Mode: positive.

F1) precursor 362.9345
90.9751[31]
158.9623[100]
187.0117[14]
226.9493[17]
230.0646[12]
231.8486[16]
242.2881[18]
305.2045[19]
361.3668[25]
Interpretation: Likely inorganic or metal-containing ion. This scan alone may not settle the call. Retention 651 s.

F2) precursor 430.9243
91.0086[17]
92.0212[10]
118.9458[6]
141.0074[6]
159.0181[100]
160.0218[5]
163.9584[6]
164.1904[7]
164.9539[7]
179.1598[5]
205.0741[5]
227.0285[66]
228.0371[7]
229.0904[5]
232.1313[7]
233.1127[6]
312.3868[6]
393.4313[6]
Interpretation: Likely inorganic or metal-containing ion. This scan alone may not settle the call. Retention 730 s.

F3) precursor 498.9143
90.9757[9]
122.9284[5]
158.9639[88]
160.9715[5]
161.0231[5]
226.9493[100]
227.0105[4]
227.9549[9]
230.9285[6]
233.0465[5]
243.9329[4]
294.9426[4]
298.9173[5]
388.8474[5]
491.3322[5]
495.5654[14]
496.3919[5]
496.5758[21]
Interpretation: Likely inorganic or metal-containing ion. Retention 669 s.

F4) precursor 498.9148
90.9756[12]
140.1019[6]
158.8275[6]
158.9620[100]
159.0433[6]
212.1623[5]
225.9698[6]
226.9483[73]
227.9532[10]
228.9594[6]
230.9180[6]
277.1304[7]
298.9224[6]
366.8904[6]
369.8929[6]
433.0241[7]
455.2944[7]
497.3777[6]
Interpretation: Likely inorganic or metal-containing ion. This scan alone may not settle the call. Retention 591 s.

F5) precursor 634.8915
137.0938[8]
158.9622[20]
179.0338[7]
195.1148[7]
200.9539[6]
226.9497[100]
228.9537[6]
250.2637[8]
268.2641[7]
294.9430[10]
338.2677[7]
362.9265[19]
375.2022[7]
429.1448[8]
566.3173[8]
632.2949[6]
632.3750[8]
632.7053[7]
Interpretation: Likely inorganic or metal-containing ion. This scan alone may not settle the call. Retention 558 s.

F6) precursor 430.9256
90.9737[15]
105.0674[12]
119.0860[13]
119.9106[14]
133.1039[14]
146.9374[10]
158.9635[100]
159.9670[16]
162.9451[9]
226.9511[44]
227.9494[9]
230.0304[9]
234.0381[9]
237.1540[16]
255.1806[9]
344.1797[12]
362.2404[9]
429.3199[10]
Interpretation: Likely inorganic or metal-containing ion. This scan alone may not settle the call. Retention 566 s.

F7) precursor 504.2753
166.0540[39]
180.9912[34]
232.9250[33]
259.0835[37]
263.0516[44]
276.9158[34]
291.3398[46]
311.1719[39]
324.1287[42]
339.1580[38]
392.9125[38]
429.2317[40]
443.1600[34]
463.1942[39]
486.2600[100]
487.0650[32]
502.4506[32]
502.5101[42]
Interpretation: Tentative composition C26H43KNO6+. Another ion of the same compound would help confirm this. Retention 283 s.

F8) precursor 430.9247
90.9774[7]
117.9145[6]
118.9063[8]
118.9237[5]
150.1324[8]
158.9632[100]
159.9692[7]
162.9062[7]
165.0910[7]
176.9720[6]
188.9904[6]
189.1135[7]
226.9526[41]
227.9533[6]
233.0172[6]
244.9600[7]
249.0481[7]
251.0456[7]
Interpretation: Likely inorganic or metal-containing ion. This scan alone may not settle the call. Retention 664 s.

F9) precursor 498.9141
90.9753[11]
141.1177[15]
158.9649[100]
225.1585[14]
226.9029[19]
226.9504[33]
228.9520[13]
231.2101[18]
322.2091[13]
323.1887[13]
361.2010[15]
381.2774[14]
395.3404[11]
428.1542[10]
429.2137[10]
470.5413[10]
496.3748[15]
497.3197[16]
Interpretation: Likely inorganic or metal-containing ion. This scan alone may not settle the call. Retention 547 s.

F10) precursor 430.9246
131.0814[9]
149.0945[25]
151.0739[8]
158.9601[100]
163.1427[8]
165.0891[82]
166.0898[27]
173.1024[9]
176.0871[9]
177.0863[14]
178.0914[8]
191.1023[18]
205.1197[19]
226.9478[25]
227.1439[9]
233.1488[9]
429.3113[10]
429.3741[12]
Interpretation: Likely inorganic or metal-containing ion. This scan alone may not settle the call. Retention 610 s.

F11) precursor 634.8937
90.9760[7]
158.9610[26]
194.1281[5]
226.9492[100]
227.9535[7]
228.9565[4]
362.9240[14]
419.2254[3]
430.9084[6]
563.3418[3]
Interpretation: Likely inorganic or metal-containing ion. Retention 641 s.

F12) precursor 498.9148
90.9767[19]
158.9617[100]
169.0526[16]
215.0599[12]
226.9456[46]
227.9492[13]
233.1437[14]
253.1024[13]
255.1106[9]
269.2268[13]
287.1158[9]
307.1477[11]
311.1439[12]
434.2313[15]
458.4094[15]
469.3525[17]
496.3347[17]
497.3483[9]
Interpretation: Likely inorganic or metal-containing ion. This scan alone may not settle the call. Retention 519 s.

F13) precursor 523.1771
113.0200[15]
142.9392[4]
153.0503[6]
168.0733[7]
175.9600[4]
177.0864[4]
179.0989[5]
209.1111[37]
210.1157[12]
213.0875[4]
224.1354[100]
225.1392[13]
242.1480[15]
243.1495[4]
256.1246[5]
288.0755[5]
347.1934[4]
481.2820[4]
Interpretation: Tentative composition C28H26F3N4OS+. Retention 560 s.

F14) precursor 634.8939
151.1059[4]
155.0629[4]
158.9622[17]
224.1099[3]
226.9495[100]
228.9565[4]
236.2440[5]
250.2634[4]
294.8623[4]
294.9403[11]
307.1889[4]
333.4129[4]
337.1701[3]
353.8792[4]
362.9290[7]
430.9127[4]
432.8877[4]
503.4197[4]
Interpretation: Likely inorganic or metal-containing ion. Retention 601 s.

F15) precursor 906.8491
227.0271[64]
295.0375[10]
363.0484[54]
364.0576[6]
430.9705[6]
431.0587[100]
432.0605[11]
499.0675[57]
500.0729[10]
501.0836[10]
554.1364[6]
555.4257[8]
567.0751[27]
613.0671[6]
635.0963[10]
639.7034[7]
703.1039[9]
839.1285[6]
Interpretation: Tentative composition C57H112NO6+. Some main peaks are unassigned, so the spectrum may be mixed. Retention 733 s.

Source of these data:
Organism listed for the study: Scleractinia
Acquired on: maXis
Preparation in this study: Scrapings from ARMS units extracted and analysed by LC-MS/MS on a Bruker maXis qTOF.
Setting: coral reef with pH gradient, Papua New Guinea
Material: ARMS unit scrapings
Method: maXis qTOF LC-MS
Dataset: Papua New Guinea pH gradient ARMS
